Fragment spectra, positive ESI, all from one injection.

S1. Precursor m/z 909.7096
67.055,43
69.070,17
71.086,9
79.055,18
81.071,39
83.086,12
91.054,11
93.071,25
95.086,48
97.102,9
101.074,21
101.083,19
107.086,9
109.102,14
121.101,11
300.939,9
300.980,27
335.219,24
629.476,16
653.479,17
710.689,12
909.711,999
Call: Low-mass fragments fit 121.101 C9H13+, 109.102 C8H13+, 107.086 C8H11+, 101.083 C3H9N4+, 97.102 C7H13+, 95.086 C7H11+, 93.071 C7H9+, 91.054 C7H7+, 83.086 C6H11+, 81.071 C6H9+, 79.055 C6H7+, 71.086 C5H11+, 69.070 C5H9+, 67.055 C5H7+. Often a marker: 91.054 (benzyl or tropylium); isomers are possible. No confident formula. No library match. RT = 11.4 min CE 40.

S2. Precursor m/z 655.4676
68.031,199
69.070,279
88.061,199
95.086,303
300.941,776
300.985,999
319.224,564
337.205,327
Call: Low-mass fragments fit 95.086 C7H11+, 69.070 C5H9+. No confident formula. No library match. RT = 11.4 min CE 40.

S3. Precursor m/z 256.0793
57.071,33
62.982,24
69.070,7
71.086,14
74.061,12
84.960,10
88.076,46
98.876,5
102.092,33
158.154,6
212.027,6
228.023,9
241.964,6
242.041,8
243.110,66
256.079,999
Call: Low-mass fragments fit 102.092 C5H12NO+, 88.076 C4H10NO+, 74.061 C3H8NO+, 71.086 C5H11+, 69.070 C5H9+, 57.071 C4H9+. No confident formula. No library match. RT = 11.4 min CE 40.

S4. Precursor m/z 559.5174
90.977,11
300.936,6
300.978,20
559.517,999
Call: Likely inorganic or metal-containing ion. (p = 0.80). RT = 11.4 min CE 40.

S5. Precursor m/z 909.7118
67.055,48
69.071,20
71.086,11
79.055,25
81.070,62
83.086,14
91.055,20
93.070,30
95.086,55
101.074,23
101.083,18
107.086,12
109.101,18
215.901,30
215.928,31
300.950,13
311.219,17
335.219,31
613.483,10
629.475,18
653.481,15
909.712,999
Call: Low-mass fragments fit 109.101 C8H13+, 107.086 C8H11+, 101.083 C3H9N4+, 95.086 C7H11+, 93.070 C7H9+, 91.055 C7H7+, 83.086 C6H11+, 81.070 C6H9+, 79.055 C6H7+, 71.086 C5H11+, 69.071 C5H9+, 67.055 C5H7+. Often a marker: 91.055 (benzyl or tropylium); isomers are possible. No confident formula. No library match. RT = 11.4 min CE 40.

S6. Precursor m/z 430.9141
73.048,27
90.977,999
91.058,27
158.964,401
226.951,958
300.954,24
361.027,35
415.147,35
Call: Likely inorganic or metal-containing ion. (p = 0.80). RT = 11.4 min CE 40.

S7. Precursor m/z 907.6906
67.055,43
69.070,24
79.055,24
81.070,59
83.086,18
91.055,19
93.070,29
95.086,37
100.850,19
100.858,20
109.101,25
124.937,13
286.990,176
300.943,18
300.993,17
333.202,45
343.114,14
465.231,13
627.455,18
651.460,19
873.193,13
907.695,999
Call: Low-mass fragments fit 109.101 C8H13+, 95.086 C7H11+, 93.070 C7H9+, 91.055 C7H7+, 83.086 C6H11+, 81.070 C6H9+, 79.055 C6H7+, 69.070 C5H9+, 67.055 C5H7+. No confident formula. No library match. RT = 11.4 min CE 40.

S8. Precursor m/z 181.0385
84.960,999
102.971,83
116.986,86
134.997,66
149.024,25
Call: Likely inorganic or metal-containing ion. (p = 0.80). RT = 11.4 min CE 40.

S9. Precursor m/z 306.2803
55.055,498 <C4H7+>
56.058,143
67.055,469 <C5H7+>
68.058,220
69.071,441 <C5H9+>
70.074,107
79.055,122 <C6H7+>
81.071,433 <C6H9+>
82.074,177
83.086,125 <C6H11+>
85.053,128
90.977,999
93.070,114 <C7H9+>
95.086,362 <C7H11+>
96.089,167
98.061,911 <C5H8NO+>
99.064,225
109.101,93 <C8H13+>
112.076,143 <C6H10NO+>
164.923,100
209.173,96
238.908,104
Call: Composition C20H36NO+; not identified further. (p = 0.99). RT = 11.4 min CE 40.
Ranked candidates for C20H35NO [M+H]+: 2-[(8Z,11Z)-heptadeca-8,11-dienyl]-4,5-dihydro-1,3-oxazole, CCCCCC=CCC=CCCCCCCCC1=NCCO1 (30%); something else (70%)

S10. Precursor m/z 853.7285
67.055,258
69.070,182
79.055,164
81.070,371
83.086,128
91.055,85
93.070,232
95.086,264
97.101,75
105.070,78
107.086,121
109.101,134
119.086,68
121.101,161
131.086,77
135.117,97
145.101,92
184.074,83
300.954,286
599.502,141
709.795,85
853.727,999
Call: Low-mass fragments fit 145.101 C11H13+, 135.117 C10H15+, 131.086 C10H11+, 121.101 C9H13+, 119.086 C9H11+, 109.101 C8H13+, 107.086 C8H11+, 105.070 C8H9+, 97.101 C7H13+, 95.086 C7H11+, 93.070 C7H9+, 91.055 C7H7+, 83.086 C6H11+, 81.070 C6H9+, 79.055 C6H7+, 69.070 C5H9+, 67.055 C5H7+. Often a marker: 91.055 (benzyl or tropylium); isomers are possible. No confident formula. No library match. RT = 11.4 min CE 40.

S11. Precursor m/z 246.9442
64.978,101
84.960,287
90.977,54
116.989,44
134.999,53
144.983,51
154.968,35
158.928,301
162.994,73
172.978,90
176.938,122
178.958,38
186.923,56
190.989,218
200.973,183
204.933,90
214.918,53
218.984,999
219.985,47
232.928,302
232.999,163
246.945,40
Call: Likely inorganic or metal-containing ion. (p = 0.80) The spectrum may be mixed. RT = 11.4 min CE 40.

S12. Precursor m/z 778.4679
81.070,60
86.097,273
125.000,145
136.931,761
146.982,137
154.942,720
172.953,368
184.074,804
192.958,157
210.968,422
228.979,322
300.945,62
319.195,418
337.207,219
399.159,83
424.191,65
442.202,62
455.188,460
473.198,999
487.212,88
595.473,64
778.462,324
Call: Low-mass fragments fit 86.097 C5H12N+, 81.070 C6H9+. No confident formula. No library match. RT = 11.4 min CE 40.

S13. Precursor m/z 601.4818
55.055,404 <C4H7+>
57.071,143 <C4H9+>
67.055,776 <C5H7+>
69.071,437 <C5H9+>
79.055,266 <C6H7+>
81.070,999 <C6H9+>
83.086,223 <C6H11+>
91.054,103 <C7H7+>
93.070,322 <C7H9+>
95.086,811 <C7H11+>
97.101,134 <C7H13+>
105.070,104 <C8H9+>
107.086,233 <C8H11+>
109.101,342 <C8H13+>
121.065,297 <C8H9O+>
121.101,215 <C9H13+>
123.117,127 <C9H15+>
133.101,81 <C10H13+>
135.117,199 <C10H15+>
263.238,87 <C18H31O+>
265.252,120 <C16H34NaO+>
300.962,96
Call: Ion formula probably C36H66NaO5+. The spectrum may be mixed. RT = 11.4 min CE 40.

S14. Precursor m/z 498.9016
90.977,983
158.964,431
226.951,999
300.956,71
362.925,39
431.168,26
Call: Reads as salt cluster ion (C7H3O10F6Na6+). (p = 0.96). RT = 11.4 min CE 40.

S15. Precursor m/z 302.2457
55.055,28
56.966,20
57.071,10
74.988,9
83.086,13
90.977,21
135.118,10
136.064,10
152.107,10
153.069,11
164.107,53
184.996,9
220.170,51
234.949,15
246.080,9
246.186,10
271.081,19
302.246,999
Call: Low-mass fragments fit 152.107 C9H14NO+, 135.118 C10H15+, 83.086 C6H11+, 57.071 C4H9+, 55.055 C4H7+. Candidate ion formulas, none certain: C18H33NNaO+ (score 0.09, explains 48%). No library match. RT = 11.4 min CE 40.

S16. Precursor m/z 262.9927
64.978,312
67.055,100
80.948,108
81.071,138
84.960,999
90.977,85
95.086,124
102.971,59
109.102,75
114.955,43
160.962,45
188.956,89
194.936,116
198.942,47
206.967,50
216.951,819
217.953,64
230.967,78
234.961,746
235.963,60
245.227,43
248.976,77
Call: Likely inorganic or metal-containing ion. (p = 0.80). RT = 11.4 min CE 40.

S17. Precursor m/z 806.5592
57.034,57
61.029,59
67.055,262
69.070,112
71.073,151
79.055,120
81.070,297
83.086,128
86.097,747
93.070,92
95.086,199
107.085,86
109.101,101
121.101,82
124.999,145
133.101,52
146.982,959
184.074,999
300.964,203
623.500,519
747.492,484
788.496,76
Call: Low-mass fragments fit 133.101 C10H13+, 121.101 C9H13+, 109.101 C8H13+, 107.085 C8H11+, 95.086 C7H11+, 93.070 C7H9+, 86.097 C5H12N+, 83.086 C6H11+, 81.070 C6H9+, 79.055 C6H7+, 69.070 C5H9+, 67.055 C5H7+, 61.029 C2H5O2+, 57.034 C3H5O+. No confident formula. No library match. RT = 11.4 min CE 40.

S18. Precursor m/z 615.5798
55.055,10 <C4H7+>
67.055,38 <C5H7+>
69.071,14 <C5H9+>
79.055,14 <C6H7+>
81.071,39 <C6H9+>
83.086,7 <C6H11+>
91.055,11 <C7H7+>
93.070,20 <C7H9+>
95.086,30 <C7H11+>
99.081,7 <C6H11O+>
105.071,15 <C8H9+>
107.086,9 <C8H11+>
109.102,15 <C8H13+>
119.086,10 <C9H11+>
121.101,12 <C9H13+>
131.086,8 <C10H11+>
133.102,9 <C10H13+>
147.117,8 <C11H15+>
203.054,12
279.233,12 <C18H31O2+>
300.958,9
615.584,999 <C38H76N2NaO2+ precursor>
Call: [M+Na]+ of C38H76N2O2; probably CCCCCCCCCCCCCCCCCC(=O)NCCNC(=O)CCCCCCCCCCCCCCCCC or a near isomer. Another ion of the same compound would help confirm this. (p = 0.71). RT = 11.4 min CE 40.

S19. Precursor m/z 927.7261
67.055,49 <C5H7+>
81.071,47 <C6H9+>
81.906,24
83.086,25 <C6H11+>
91.054,26 <C7H7+>
95.086,53 <C7H11+>
109.101,38 <C8H13+>
300.948,88
301.004,46
353.230,58 <C18H34NaO5+>
697.025,27
710.348,31
710.544,25
927.724,999 <C55H100NaO9+ precursor>
Call: Ion formula probably C55H100NaO9+. A better scan would help confirm this. (p = 0.82). RT = 11.4 min CE 40.

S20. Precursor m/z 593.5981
57.071,35
71.086,21
90.977,35
95.086,20
282.280,27
300.965,53
309.326,320 <C20H41N2+>
310.310,999 <C20H40NO+>
311.316,43
327.337,220 <C20H43N2O+>
593.599,163 <C38H77N2O2+ precursor>
Call: [M+H]+ of C38H76N2O2; probably CCCCCCCCCCCCCCCCCC(=O)NCCNC(=O)CCCCCCCCCCCCCCCCC or a near isomer. (p = 0.74). RT = 11.4 min CE 40.
Ranked candidates for C38H76N2O2 [M+H]+: CCCCCCCCCCCCCCCCCC(=O)NCCNC(=O)CCCCCCCCCCCCCCCCC (74%); something else (26%)

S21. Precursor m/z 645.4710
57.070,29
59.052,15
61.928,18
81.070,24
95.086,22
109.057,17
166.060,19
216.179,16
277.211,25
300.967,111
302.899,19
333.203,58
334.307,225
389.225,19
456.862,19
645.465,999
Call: Low-mass fragments fit 95.086 C7H11+, 81.070 C6H9+, 57.070 C4H9+. No confident formula. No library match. The spectrum may be mixed. RT = 11.4 min CE 40.

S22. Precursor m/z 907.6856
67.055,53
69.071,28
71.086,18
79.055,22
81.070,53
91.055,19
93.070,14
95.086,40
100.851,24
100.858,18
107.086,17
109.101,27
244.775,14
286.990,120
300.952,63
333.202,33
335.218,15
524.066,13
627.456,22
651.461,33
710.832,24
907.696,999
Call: Low-mass fragments fit 109.101 C8H13+, 107.086 C8H11+, 95.086 C7H11+, 93.070 C7H9+, 91.055 C7H7+, 81.070 C6H9+, 79.055 C6H7+, 71.086 C5H11+, 69.071 C5H9+, 67.055 C5H7+. Often a marker: 91.055 (benzyl or tropylium); isomers are possible. No confident formula. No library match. RT = 11.4 min CE 40.

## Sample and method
Organism: Triticum aestivum
Instrument: Thermo Q Exactive HF-X Orbitrap
Method: positive polarity, C18
Extract: 80% methanol
Strain: Zhoumai 22
Material: grain
This injection: chromatography: Reversed phase; Thermo Hypersil GOLD C18 (100 x 2.1mm, 1.9um); sample source: wheat grains
Study: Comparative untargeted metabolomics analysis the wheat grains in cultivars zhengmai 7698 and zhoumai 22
